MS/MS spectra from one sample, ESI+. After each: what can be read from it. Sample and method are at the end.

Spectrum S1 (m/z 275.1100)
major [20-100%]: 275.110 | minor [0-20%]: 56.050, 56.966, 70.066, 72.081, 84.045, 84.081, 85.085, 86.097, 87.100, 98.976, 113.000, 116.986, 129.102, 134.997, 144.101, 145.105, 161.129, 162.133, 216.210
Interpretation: Low-mass fragments fit 129.102 C6H13N2O+, 86.097 C5H12N+, 72.081 C4H10N+, 70.066 C4H8N+. Energy setting: 27.5.

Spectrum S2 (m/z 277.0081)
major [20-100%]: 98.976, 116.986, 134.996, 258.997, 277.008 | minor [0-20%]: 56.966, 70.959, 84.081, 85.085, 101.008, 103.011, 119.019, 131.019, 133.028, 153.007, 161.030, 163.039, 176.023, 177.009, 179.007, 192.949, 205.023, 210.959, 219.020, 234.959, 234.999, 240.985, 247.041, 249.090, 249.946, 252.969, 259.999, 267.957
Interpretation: Reads as calcium adduct ion (CaC4H13O11+). Confidence 0.66. Energy setting: 27.5.

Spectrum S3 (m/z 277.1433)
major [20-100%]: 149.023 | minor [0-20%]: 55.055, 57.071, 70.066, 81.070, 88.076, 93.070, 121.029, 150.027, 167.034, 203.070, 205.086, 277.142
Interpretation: Ion C16H21O4+, likely [M+H]+ of C16H20O4; structure open. Class: Benzene and substituted derivatives. Confidence 0.71. Energy setting: 27.5.
Chance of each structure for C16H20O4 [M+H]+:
- 9% Phthalic acid, isobutyl 2-methylallyl ester, C=C(C)COC(=O)c1ccccc1C(=O)OCC(C)C
- 4% C=C(C)COC(=O)c1ccccc1C(=O)OCCCC (in silico)
- 87% other
Peak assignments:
- 55.055 C4H7+
- 121.029 C7H5O2+ (C9H16O2 lost)
- 149.023 C8H5O3+ (C8H16O lost)
- 277.142 C16H21O4+ precursor

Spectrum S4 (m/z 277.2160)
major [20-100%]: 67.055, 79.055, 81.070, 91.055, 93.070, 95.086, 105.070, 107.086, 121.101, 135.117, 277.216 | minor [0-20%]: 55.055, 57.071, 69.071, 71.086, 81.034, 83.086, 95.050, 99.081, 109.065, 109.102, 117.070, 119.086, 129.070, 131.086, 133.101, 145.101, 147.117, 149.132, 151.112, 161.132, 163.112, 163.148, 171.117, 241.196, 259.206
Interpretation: Tentatively the lipid FA 18:3;O (C18H30O3, [M+H-H2O]+). Confidence 0.51. Energy setting: 27.5.
Peak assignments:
- 55.055 C4H7+
- 57.071 C4H9+
- 67.055 C5H7+
- 69.071 C5H9+
- 71.086 C5H11+
- 79.055 C6H7+ (C12H22O2 lost)
- 81.034 C5H5O+ (C13H24O lost)
- 81.070 C6H9+ (C12H20O2 lost)
- 83.086 C6H11+ (C12H18O2 lost)
- 91.055 C7H7+ (C11H22O2 lost)
- 93.070 C7H9+ (C11H20O2 lost)
- 95.050 C6H7O+ (C12H22O lost)
- 95.086 C7H11+ (C11H18O2 lost)
- 99.081 C6H11O+ (C12H18O lost)
- 105.070 C8H9+ (C10H20O2 lost)
- 107.086 C8H11+ (C10H18O2 lost)
- 109.065 C7H9O+ (C11H20O lost)
- 109.102 C8H13+ (C10H16O2 lost)
- 117.070 C9H9+ (C9H20O2 lost)
- 119.086 C9H11+ (C9H18O2 lost)
- 121.101 C9H13+ (C9H16O2 lost)
- 129.070 C10H9+ (C8H20O2 lost)
- 131.086 C10H11+ (C8H18O2 lost)
- 133.101 C10H13+ (C8H16O2 lost)
- 135.117 C10H15+ (C8H14O2 lost)
- 145.101 C11H13+ (C7H16O2 lost)
- 147.117 C11H15+ (C7H14O2 lost)
- 149.132 C11H17+ (C7H12O2 lost)
- 151.112 C10H15O+ (C8H14O lost)
- 161.132 C12H17+ (C6H12O2 lost)
- 163.112 C11H15O+ (C7H14O lost)
- 163.148 C12H19+ (C6H10O2 lost)
- 241.196 C18H25+ (2 H2O lost)
- 259.206 C18H27O+ (H2O lost)
- 277.216 C18H29O2+ precursor

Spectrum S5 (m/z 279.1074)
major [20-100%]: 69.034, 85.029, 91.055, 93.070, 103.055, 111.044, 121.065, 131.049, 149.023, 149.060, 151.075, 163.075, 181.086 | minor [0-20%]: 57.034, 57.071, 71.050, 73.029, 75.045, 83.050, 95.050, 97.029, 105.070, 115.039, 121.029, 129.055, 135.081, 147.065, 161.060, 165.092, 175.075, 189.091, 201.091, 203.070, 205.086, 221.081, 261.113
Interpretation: Ion formula probably C11H19O8+. Confidence 0.80. Energy setting: 27.5.
Peak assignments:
- 57.034 C3H5O+
- 57.071 C4H9+
- 69.034 C4H5O+
- 71.050 C4H7O+
- 73.029 C3H5O2+
- 75.045 C3H7O2+
- 83.050 C5H7O+ (C6H12O7 lost)
- 85.029 C4H5O2+ (C7H14O6 lost)
- 91.055 C7H7+ (C4H12O8 lost)
- 93.070 C7H9+ (C4H10O8 lost)
- 95.050 C6H7O+ (C5H12O7 lost)
- 97.029 C5H5O2+ (C6H14O6 lost)
- 103.055 C8H7+ (C3H12O8 lost)
- 105.070 C8H9+ (C3H10O8 lost)
- 111.044 C6H7O2+ (C5H12O6 lost)
- 115.039 C5H7O3+ (C6H12O5 lost)
- 121.029 C7H5O2+ (C4H14O6 lost)
- 121.065 C8H9O+ (C3H10O7 lost)
- 129.055 C6H9O3+ (C5H10O5 lost)
- 131.049 C9H7O+ (C2H12O7 lost)
- 135.081 C9H11O+ (C2H8O7 lost)
- 147.065 C6H11O4+ (C5H8O4 lost)
- 149.023 C8H5O3+ (C3H14O5 lost)
- 149.060 C9H9O2+ (C2H10O6 lost)
- 151.075 C9H11O2+ (C2H8O6 lost)
- 161.060 C10H9O2+ (CH10O6 lost)
- 163.075 C10H11O2+ (CH8O6 lost)
- 165.092 C10H13O2+ (CH6O6 lost)
- 181.086 C10H13O3+ (CH6O5 lost)

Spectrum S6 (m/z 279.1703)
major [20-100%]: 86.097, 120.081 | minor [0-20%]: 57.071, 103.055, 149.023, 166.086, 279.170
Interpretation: Tentatively H-Leu-Phe-OH, CC(C)CC(N)C(=O)NC(Cc1ccccc1)C(=O)O or a related isomer (C15H22N2O3, [M+H]+). Class: Carboxylic acids and derivatives. Confidence 0.53. Energy setting: 27.5.
Chance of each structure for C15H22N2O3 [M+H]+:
- 53% H-Leu-Phe-OH, CC(C)CC(N)C(=O)NC(Cc1ccccc1)C(=O)O
- 6% H-Ile-Phe, CCC(C)C(N)C(=O)NC(Cc1ccccc1)C(=O)O
- 41% other
Peak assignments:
- 86.097 C5H12N+ (C10H11NO3 lost)
- 120.081 C8H10N+ (C7H13NO3 lost)
- 149.023 C8H5O3+ (C7H18N2 lost)
- 166.086 C9H12NO2+ (C6H11NO lost)
- 279.170 C15H23N2O3+ precursor

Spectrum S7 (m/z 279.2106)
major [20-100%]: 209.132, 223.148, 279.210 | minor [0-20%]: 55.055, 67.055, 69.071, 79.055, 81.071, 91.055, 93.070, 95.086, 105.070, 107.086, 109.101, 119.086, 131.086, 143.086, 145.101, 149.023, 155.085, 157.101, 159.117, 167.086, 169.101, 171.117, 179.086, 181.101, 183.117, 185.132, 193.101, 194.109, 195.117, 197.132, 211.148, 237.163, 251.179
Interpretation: Ion formula probably C21H27+. Confidence 0.78. Energy setting: 27.5.
Peak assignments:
- 55.055 C4H7+
- 67.055 C5H7+
- 69.071 C5H9+
- 79.055 C6H7+
- 81.071 C6H9+ (C15H18 lost)
- 91.055 C7H7+ (C14H20 lost)
- 93.070 C7H9+ (C14H18 lost)
- 95.086 C7H11+ (C14H16 lost)
- 105.070 C8H9+ (C13H18 lost)
- 107.086 C8H11+ (C13H16 lost)
- 109.101 C8H13+ (C13H14 lost)
- 119.086 C9H11+ (C12H16 lost)
- 131.086 C10H11+ (C11H16 lost)
- 143.086 C11H11+ (C10H16 lost)
- 145.101 C11H13+ (C10H14 lost)
- 155.085 C12H11+ (C9H16 lost)
- 157.101 C12H13+ (C9H14 lost)
- 159.117 C12H15+ (C9H12 lost)
- 167.086 C13H11+ (C8H16 lost)
- 169.101 C13H13+ (C8H14 lost)
- 171.117 C13H15+ (C8H12 lost)
- 179.086 C14H11+ (C7H16 lost)
- 181.101 C14H13+ (C7H14 lost)
- 183.117 C14H15+ (C7H12 lost)
- 185.132 C14H17+ (C7H10 lost)
- 193.101 C15H13+ (C6H14 lost)
- 194.109 C15H14+•
- 195.117 C15H15+ (C6H12 lost)
- 197.132 C15H17+ (C6H10 lost)
- 209.132 C16H17+ (C5H10 lost)
- 211.148 C16H19+ (C5H8 lost)
- 223.148 C17H19+ (C4H8 lost)
- 237.163 C18H21+ (C3H6 lost)
- 251.179 C19H23+ (C2H4 lost)
- 279.210 C21H27+ precursor

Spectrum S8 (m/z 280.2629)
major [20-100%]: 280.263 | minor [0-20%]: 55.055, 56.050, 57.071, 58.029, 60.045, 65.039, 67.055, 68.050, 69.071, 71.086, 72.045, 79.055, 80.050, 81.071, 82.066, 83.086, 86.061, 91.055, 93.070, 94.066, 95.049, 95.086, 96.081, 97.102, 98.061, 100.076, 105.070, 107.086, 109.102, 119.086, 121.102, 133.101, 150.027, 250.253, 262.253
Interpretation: Tentatively the lipid SPB 18:2;O2 (C18H35NO2, [M+H-H2O]+). Confidence 0.66. Energy setting: 27.5.
Peak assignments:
- 55.055 C4H7+
- 56.050 C3H6N+
- 57.071 C4H9+
- 58.029 C2H4NO+
- 60.045 C2H6NO+
- 65.039 C5H5+
- 67.055 C5H7+
- 68.050 C4H6N+
- 69.071 C5H9+
- 71.086 C5H11+
- 72.045 C3H6NO+
- 79.055 C6H7+
- 80.050 C5H6N+
- 81.071 C6H9+ (C12H25NO lost)
- 82.066 C5H8N+ (C13H26O lost)
- 83.086 C6H11+ (C12H23NO lost)
- 86.061 C4H8NO+ (C14H26 lost)
- 91.055 C7H7+ (C11H27NO lost)
- 93.070 C7H9+ (C11H25NO lost)
- 94.066 C6H8N+ (C12H26O lost)
- 95.049 C6H7O+ (C12H27N lost)
- 95.086 C7H11+ (C11H23NO lost)
- 96.081 C6H10N+ (C12H24O lost)
- 97.102 C7H13+ (C11H21NO lost)
- 98.061 C5H8NO+ (C13H26 lost)
- 100.076 C5H10NO+ (C13H24 lost)
- 105.070 C8H9+ (C10H25NO lost)
- 107.086 C8H11+ (C10H23NO lost)
- 109.102 C8H13+ (C10H21NO lost)
- 119.086 C9H11+ (C9H23NO lost)
- 121.102 C9H13+ (C9H21NO lost)
- 133.101 C10H13+ (C8H21NO lost)
- 250.253 C17H32N+ (CH2O lost)
- 262.253 C18H32N+ (H2O lost)
- 280.263 C18H34NO+ precursor

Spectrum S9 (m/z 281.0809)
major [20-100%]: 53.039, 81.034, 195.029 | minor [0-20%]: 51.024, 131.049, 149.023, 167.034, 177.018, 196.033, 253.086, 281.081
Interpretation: Ion formula probably C17H13O4+. Confidence 0.73. Energy setting: 27.5.
Peak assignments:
- 53.039 C4H5+
- 81.034 C5H5O+
- 149.023 C8H5O3+ (C9H8O lost)
- 167.034 C8H7O4+ (C9H6 lost)
- 177.018 C9H5O4+ (C8H8 lost)
- 281.081 C17H13O4+ precursor

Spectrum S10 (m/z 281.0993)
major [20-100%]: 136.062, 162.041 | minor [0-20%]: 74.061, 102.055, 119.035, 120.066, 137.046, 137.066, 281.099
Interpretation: [M+H]+ of C10H12N6O4; best candidate, uncertain: 3-hydroxy-2-(7H-purin-6-ylcarbamoylamino)butanoic acid, CC(O)C(NC(=O)Nc1ncnc2nc[nH]c12)C(=O)O. Confidence 0.66. Energy setting: 27.5.
Chance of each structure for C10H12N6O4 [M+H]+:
- 66% 3-hydroxy-2-(7H-purin-6-ylcarbamoylamino)butanoic acid, CC(O)C(NC(=O)Nc1ncnc2nc[nH]c12)C(=O)O
- 34% other
Peak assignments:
- 119.035 C5H3N4+ (C5H10N2O4 lost)
- 120.066 C4H10NO3+ (C6H3N5O lost)
- 136.062 C5H6N5+ (C5H7NO4 lost)
- 162.041 C6H4N5O+ (C4H9NO3 lost)
- 281.099 C10H13N6O4+ precursor

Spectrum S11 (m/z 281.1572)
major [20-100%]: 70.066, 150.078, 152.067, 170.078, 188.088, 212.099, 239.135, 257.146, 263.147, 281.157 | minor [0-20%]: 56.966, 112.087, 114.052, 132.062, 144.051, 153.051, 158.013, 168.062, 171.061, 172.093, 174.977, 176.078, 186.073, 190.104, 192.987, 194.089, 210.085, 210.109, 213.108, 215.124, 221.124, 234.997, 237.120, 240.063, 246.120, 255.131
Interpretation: Precursor loses H2O to 263.147. Low-mass fragments fit 112.087 C5H10N3+. Energy setting: 27.5.

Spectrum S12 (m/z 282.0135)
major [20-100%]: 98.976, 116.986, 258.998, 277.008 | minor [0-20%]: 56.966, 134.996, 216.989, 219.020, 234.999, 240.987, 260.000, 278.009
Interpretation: Reads as calcium adduct ion (CaC6H12NO9+). Confidence 0.74. Energy setting: 27.5.

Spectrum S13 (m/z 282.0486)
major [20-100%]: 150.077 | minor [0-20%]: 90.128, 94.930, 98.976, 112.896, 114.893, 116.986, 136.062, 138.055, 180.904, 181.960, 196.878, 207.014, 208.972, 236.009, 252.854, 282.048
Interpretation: Low-mass fragments fit 150.077 C6H8N5+. Energy setting: 27.5.

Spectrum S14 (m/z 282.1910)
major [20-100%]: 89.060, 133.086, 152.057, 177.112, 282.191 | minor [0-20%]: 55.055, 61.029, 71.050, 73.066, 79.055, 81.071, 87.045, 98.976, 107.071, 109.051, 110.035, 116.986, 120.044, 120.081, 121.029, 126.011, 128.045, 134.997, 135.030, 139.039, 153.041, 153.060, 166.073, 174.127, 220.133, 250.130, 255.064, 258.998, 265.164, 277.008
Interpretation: [M+NH4]+ of C12H24O6, probably 18-Crown-6, C1COCCOCCOCCOCCOCCO1. Class: Organooxygen compounds. Confidence 0.74. Energy setting: 27.5.
Chance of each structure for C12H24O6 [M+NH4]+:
- 74% 18-Crown-6, C1COCCOCCOCCOCCOCCO1
- 26% other
Peak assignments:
- 81.071 C6H9+
- 87.045 C4H7O2+ (C8H21NO4 lost)
- 89.060 C4H9O2+ (C8H19NO4 lost)
- 121.029 C7H5O2+ (C5H23NO4 lost)
- 133.086 C6H13O3+ (C6H15NO3 lost)
- 153.041 C4H9O6+ (C8H19N lost)
- 177.112 C8H17O4+ (C4H11NO2 lost)
- 265.164 C12H25O6+ (NH3 lost)
- 282.191 C12H28NO6+ precursor

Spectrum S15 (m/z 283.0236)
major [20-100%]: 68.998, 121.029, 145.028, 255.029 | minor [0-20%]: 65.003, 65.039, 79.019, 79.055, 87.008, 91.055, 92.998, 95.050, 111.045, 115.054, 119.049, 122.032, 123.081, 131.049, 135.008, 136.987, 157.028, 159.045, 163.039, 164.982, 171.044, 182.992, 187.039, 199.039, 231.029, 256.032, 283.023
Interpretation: Ion C15H7O6+, likely [M+H]+ of C15H6O6; structure open. Confidence 0.77. Energy setting: 27.5.
Peak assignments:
- 68.998 C3HO2+
- 283.023 C15H7O6+ precursor

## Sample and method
Study organism: Scutellaria barbata
Acquired on: Q Exactive
Study: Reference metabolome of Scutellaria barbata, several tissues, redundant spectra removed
